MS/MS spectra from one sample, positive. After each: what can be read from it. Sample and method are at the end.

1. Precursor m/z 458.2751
> 423.2427 58
> 405.2280 76 = C23H33O6+ (2 H2O + NH3 lost)
> 391.2122 47 = C22H31O6+ (CH9NO2 lost)
> 387.2171 65 = C23H31O5+ (H9NO3 lost)
> 345.2059 36 = C21H29O4+
> 321.2072 37 = C19H29O4+
> 261.1854 53 = C17H25O2+
> 257.1536 45
> 229.1579 37 = C16H21O+
> 227.1437 60 = C16H19O+
> 137.1324 75 = C10H17+
> 133.1008 39 = C10H13+
> 127.0389 67 = C6H7O3+
> 117.0548 48 = C5H9O3+
> 109.1013 40 = C8H13+
> 107.0855 50 = C8H11+
> 95.0856 100 = C7H11+
> 81.0700 51 = C6H9+
ID: Tentative composition C23H40NO8+. RT 10.1 min.

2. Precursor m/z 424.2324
> 407.2003 58
> 389.2372 46
> 389.1893 42
> 375.2213 55
> 375.1773 100
> 357.2019 48
> 357.1699 60 = C21H25O5+ (CH9NO2 lost)
> 347.1853 65 = C20H27O5+ (C2H7NO2 lost)
> 329.2114 48 = C21H29O3+ (CH5NO4 lost)
> 329.1746 74 = C20H25O4+ (C2H9NO3 lost)
> 315.1588 45 = C19H23O4+
> 297.1478 55 = C19H21O3+
> 273.1485 59 = C17H21O3+
> 269.1529 52
> 255.1378 46
> 157.1014 43 = C12H13+
> 145.1012 45 = C11H13+
> 119.0855 48 = C9H11+
ID: Tentative composition C22H34NO7+. RT 9.9 min.

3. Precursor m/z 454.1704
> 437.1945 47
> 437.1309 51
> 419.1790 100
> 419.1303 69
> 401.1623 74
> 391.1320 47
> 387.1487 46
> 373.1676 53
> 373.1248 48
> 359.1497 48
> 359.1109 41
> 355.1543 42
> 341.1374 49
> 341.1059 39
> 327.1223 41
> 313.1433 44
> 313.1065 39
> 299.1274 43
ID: Tentative composition C21H28NO10+. RT 5.2 min.

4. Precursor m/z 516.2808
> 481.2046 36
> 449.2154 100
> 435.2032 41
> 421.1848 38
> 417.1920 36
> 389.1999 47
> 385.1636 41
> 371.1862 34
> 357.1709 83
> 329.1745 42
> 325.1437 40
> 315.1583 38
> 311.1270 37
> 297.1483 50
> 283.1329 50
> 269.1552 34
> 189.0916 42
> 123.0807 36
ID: Low-mass fragments fit 123.0807 C8H11O+. RT 8.7 min.

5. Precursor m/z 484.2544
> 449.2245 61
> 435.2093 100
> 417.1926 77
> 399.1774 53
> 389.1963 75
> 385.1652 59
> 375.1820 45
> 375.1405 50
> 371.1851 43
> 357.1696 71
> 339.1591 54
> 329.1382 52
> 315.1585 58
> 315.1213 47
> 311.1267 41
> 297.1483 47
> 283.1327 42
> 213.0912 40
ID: Ion C24H38NO9+, likely [M+NH4]+ of C24H34O9; structure open. RT 8.7 min.

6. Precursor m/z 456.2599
> 421.2238 47 = C23H33O7+ (H2O + NH3 lost)
> 407.2107 100
> 389.1964 81 = C22H29O6+ (CH9NO2 lost)
> 375.1803 50 = C21H27O6+ (C2H11NO2 lost)
> 361.2006 54 = C21H29O5+ (C2H9NO3 lost)
> 357.1690 46 = C21H25O5+ (C2H13NO3 lost)
> 347.1849 66 = C20H27O5+
> 329.1742 83 = C20H25O4+
> 315.1589 70
> 301.1793 41
> 297.1480 53
> 269.1536 57
> 255.1390 47
> 241.1237 43
> 155.0706 50 = C8H11O3+
> 109.1015 41 = C8H13+
> 107.0854 42 = C8H11+
> 95.0490 57 = C6H7O+
ID: Ion C23H38NO8+, likely [M+NH4]+ of C23H34O8; structure open. RT 9.8 min.

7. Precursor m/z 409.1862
> 409.1853 100 = C21H29O8+ precursor
> 391.2164 55
> 377.1553 66
> 359.1877 63
> 331.1902 58 = C20H27O4+ (CH2O4 lost)
> 331.1535 79 = C19H23O5+ (C2H6O3 lost)
> 317.1378 72 = C18H21O5+ (C3H8O3 lost)
> 313.1798 63 = C20H25O3+ (CH4O5 lost)
> 299.1641 63 = C19H23O3+
> 299.1272 59 = C18H19O4+
> 271.1326 86 = C17H19O3+
> 257.1176 62 = C16H17O3+
> 243.1372 53 = C16H19O2+
> 229.1225 61 = C15H17O2+
> 225.1278 59 = C16H17O+
> 211.1114 58 = C15H15O+
> 169.1012 50 = C13H13+
> 159.1166 50 = C12H15+
ID: Tentative composition C21H29O8+. RT 8.7 min.

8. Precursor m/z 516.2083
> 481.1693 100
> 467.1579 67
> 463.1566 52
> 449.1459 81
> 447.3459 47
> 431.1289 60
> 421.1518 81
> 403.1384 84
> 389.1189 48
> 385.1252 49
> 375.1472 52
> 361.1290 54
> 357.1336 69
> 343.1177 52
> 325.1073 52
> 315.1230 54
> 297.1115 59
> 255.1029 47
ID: Ion C23H34NO12+, likely [M+NH4]+ of C23H30O12; structure open. RT 5.5 min.

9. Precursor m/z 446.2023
> 411.1634 70 = C20H27O9+ (H2O + NH3 lost)
> 397.1468 87
> 379.1360 100
> 365.1201 47
> 361.1277 52 = C19H21O7+ (CH11NO3 lost)
> 351.1443 99 = C18H23O7+ (C2H9NO3 lost)
> 337.1276 62 = C17H21O7+
> 333.1326 70 = C18H21O6+
> 319.1174 92 = C17H19O6+
> 305.1381 50 = C17H21O5+
> 301.1063 68 = C17H17O5+
> 291.1220 71
> 287.0913 48
> 277.1069 51
> 273.1121 73
> 259.0964 58
> 245.1173 45 = C15H17O3+
> 231.1015 55 = C14H15O3+
ID: Ion C20H32NO10+, likely [M+NH4]+ of C20H28O10; structure open. RT 6.9 min.

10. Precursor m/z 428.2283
> 393.1865 54
> 379.1724 100
> 361.1971 50
> 361.1635 78 = C20H25O6+ (CH9NO2 lost)
> 351.1800 50 = C19H27O6+ (C2H7NO2 lost)
> 347.1492 73 = C19H23O6+ (C2H11NO2 lost)
> 333.1699 58 = C19H25O5+ (C2H9NO3 lost)
> 319.1536 85 = C18H23O5+
> 301.1432 66 = C18H21O4+
> 291.1589 55 = C17H23O4+
> 287.1279 74
> 269.1181 53
> 259.1328 76
> 255.1385 57
> 241.1227 51
> 231.1378 53 = C15H19O2+
> 213.1272 51 = C15H17O+
> 199.1117 58 = C14H15O+
ID: Ion C21H34NO8+, likely [M+NH4]+ of C21H30O8; structure open. RT 9.6 min.

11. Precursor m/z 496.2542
> 461.2214 71
> 447.2057 54
> 443.2058 37 = C25H31O7+ (2 H2O + NH3 lost)
> 429.1942 100
> 401.2006 56
> 401.1502 46
> 387.1840 49
> 383.1850 60 = C23H27O5+
> 369.1683 57 = C22H25O5+
> 341.1753 48
> 323.1645 48
> 313.1434 34
> 267.1378 37 = C18H19O2+
> 173.0960 37 = C12H13O+
> 123.0803 35 = C8H11O+
> 109.0648 37 = C7H9O+
> 107.0857 35 = C8H11+
> 93.0700 35 = C7H9+
ID: Tentative composition C25H38NO9+. RT 8.5 min.

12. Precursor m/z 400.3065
> 320.2567 15
> 283.2631 100 = C18H35O2+
> 109.1011 5 = C8H13+
> 95.0854 6 = C7H11+
> 81.0702 5 = C6H9+
ID: Tentative composition C22H42NO5+. RT 10.5 min.

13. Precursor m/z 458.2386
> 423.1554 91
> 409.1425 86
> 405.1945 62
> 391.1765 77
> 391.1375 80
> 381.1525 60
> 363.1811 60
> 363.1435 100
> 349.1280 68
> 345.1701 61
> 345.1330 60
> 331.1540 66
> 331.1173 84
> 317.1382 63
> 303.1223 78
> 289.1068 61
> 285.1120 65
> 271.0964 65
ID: Ion C22H36NO9+, likely [M+NH4]+ of C22H32O9; structure open. Much of the strong signal is not assigned to this ion. RT 7.3 min.

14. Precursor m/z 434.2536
> 434.2527 43 = C24H36NO6+ precursor
> 417.2359 21
> 402.2305 62
> 399.2186 20
> 388.2502 43
> 385.2079 18
> 370.2030 36
> 356.2236 100
> 352.1923 33
> 342.2088 18
> 324.1962 48 = C21H26NO2+
> 177.0908 22 = C11H13O2+
> 159.1167 20 = C12H15+
> 154.0863 51 = C8H12NO2+
> 145.1007 18 = C11H13+
> 133.1010 22 = C10H13+
> 100.0392 39 = C4H6NO2+
> 95.0857 19 = C7H11+
ID: The ion is C24H36NO6+. RT 9.4 min.

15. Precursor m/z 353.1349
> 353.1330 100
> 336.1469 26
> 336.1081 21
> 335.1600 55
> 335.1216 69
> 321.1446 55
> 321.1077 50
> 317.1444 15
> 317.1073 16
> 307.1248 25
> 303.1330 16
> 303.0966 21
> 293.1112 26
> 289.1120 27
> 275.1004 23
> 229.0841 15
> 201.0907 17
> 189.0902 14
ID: Tentative composition C16H21N2O7+. RT 3.4 min.

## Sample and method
Source given for the study: environmental samples
MS platform: Q Exactive
Extract: solid phase extraction (PPL), methanol
Material: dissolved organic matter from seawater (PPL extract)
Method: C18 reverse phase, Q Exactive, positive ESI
Title: Lab ETNP 2017 and 2018
